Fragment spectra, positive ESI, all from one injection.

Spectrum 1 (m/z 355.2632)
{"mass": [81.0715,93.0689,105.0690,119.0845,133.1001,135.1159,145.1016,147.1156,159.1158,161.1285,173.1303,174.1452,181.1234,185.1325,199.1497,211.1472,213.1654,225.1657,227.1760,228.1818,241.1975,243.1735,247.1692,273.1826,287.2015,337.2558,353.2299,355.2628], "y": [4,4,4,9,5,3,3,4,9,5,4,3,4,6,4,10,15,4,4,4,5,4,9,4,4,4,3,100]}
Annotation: The ion is C24H35O2+. Possibly formed in the source. Elutes at 4.8 min.
Peak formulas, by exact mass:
- 355.2628 C24H35O2+ (precursor)
- 247.1692 C16H23O2+
- 243.1735 C17H23O+
- 211.1472 C16H19+
- 185.1325 C14H17+
- 159.1158 C12H15+
- 147.1156 C11H15+
- 145.1016 C11H13+
- 135.1159 C10H15+
- 133.1001 C10H13+
- 119.0845 C9H11+
- 105.0690 C8H9+
- 93.0689 C7H9+

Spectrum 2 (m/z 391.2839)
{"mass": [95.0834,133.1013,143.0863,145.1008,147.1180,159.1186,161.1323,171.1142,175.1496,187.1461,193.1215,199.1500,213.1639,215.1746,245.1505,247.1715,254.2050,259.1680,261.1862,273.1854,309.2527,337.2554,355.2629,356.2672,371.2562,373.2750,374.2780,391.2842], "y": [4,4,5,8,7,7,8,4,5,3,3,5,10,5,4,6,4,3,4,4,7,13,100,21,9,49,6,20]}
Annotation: Tentatively cholic acid, CC(CCC(=O)O)C1CCC2C3C(O)CC4CC(O)CCC4(C)C3CC(O)C12C or a related isomer (C24H40O5, [M+H-H2O]+). Class: Steroids and steroid derivatives. A better scan would help confirm this. Elutes at 4.8 min.
Chance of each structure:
- 3beta-Hydroxy-11-oxo-5beta-cholan-24-oic Acid, CC(CCC(=O)O)C1CCC2C3CCC4CC(O)CCC4(C)C3C(=O)CC12C as [M+H]+ 5%
- cholic acid, CC(CCC(=O)O)C1CCC2C3C(O)CC4CC(O)CCC4(C)C3CC(O)C12C as [M+H-H2O]+ 4%
- 3a,7k-chenodeoxy-cholic-acid, CC(CCC(=O)O)C1CCC2C3C(=O)CC4CC(O)CCC4(C)C3CCC12C as [M+H]+ 3%
- other 88%
Peak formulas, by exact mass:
- 391.2842 C24H39O4+ (precursor)
- 355.2629 C24H35O2+ (2 H2O lost)
- 213.1639 C16H21+
- 161.1323 C12H17+
- 145.1008 C11H13+

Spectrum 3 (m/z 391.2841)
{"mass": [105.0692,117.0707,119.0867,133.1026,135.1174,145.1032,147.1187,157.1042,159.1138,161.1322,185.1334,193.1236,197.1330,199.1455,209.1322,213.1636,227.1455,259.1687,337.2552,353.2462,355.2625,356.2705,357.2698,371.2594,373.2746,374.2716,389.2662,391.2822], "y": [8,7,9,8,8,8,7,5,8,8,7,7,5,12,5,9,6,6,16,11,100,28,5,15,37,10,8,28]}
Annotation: [M+H-H2O]+ of C24H40O5; probably cholic acid, CC(CCC(=O)O)C1CCC2C3C(O)CC4CC(O)CCC4(C)C3CC(O)C12C or a near isomer. Class: Steroids and steroid derivatives. Elutes at 4.8 min.
Chance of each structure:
- cholic acid, CC(CCC(=O)O)C1CCC2C3C(O)CC4CC(O)CCC4(C)C3CC(O)C12C as [M+H-H2O]+ 35%
- CC(CCC(=O)O)C1CCC2C3CCC4CC(O)CCC4(C)C34OC4CC12C as [M+H]+ 4%
- 3beta-Hydroxy-11-oxo-5beta-cholan-24-oic Acid, CC(CCC(=O)O)C1CCC2C3CCC4CC(O)CCC4(C)C3C(=O)CC12C as [M+H]+ 4%
- CC(CCC(=O)O)C1CCC2C3C(O)CC4CC(O)CCC4(C)C3C(O)CC12C as [M+H-H2O]+ 4%
- 3alpha,12alpha,15alpha-Trihydroxy-5beta-cholan-24-oic Acid, CC(CCC(=O)O)C1CC(O)C2C3CCC4CC(O)CCC4(C)C3CC(O)C12C as [M+H-H2O]+ 4%
- other 49%
Peak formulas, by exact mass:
- 391.2822 C24H39O4+ (precursor)
- 356.2705 C24H36O2+•
- 355.2625 C24H35O2+ (2 H2O lost)
- 259.1687 C17H23O2+
- 213.1636 C16H21+
- 209.1322 C16H17+
- 197.1330 C15H17+
- 161.1322 C12H17+
- 135.1174 C10H15+
- 117.0707 C9H9+
- 105.0692 C8H9+

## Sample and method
Species: Mus musculus
Instrument: Bruker impact HD (Q-TOF)
Time: embryonic day 15.5
Dataset: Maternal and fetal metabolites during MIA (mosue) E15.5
Tags: pregnancy, microbiome, fetomaternal, E15.5
